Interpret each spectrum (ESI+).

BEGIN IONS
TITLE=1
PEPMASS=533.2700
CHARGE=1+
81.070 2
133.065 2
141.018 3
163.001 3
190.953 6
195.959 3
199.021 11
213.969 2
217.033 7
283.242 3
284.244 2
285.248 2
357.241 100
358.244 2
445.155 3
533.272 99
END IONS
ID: Peaks explained: 357.241 C21H34NaO3+, 217.033 C6H10NaO7+, 199.021 C6H8NaO6+. Ion C27H42NaO9+, likely [M+Na]+ of C27H42O9; structure open. Likely class: Steroids and steroid derivatives. Elutes at 3.7 min.
Ranked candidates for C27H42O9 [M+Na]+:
8% 17alpha-hydroxypregnanolone glucuronide, CC(=O)C1(O)CCC2C3CCC4CC(OC5OC(C(=O)O)C(O)C(O)C5O)CCC4(C)C3CCC21C
6% CC12CCC(O)CC1CCC1C2CCC2(C)C(C(=O)COC3OC(C(=O)O)C(O)C(O)C3O)CCC12
86% none of these

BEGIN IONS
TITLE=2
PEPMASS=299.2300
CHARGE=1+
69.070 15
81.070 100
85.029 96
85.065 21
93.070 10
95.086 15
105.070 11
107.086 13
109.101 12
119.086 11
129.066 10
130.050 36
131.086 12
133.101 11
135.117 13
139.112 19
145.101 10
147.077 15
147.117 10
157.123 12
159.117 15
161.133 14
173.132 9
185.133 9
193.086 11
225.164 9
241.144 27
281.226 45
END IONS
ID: By mass alone: 95.086 C7H11+, 85.065 C5H9O+, 85.029 C4H5O2+, 81.070 C6H9+, 69.070 C5H9+. No formula scored well. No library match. Elutes at 3.5 min.

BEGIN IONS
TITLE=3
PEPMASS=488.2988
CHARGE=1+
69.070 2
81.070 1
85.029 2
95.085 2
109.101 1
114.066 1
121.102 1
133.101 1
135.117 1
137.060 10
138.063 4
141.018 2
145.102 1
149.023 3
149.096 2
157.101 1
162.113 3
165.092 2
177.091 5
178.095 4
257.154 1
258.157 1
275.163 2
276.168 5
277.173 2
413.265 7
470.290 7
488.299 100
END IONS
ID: Precursor loses H2O to 470.290, C2H5NO2 to 413.265. Tentative composition C26H43NNaO6+. Elutes at 3.5 min.

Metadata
Species: Homo sapiens
MS platform: Q Exactive
Study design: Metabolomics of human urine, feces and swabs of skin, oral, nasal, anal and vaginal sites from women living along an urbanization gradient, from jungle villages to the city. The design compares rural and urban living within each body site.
Sample metadata: clinical group: healthy; material: urine; method: C18 positive ESI, Q Exactive; extract: methanol
Project: Amerindians UrbanizationGradient
Repository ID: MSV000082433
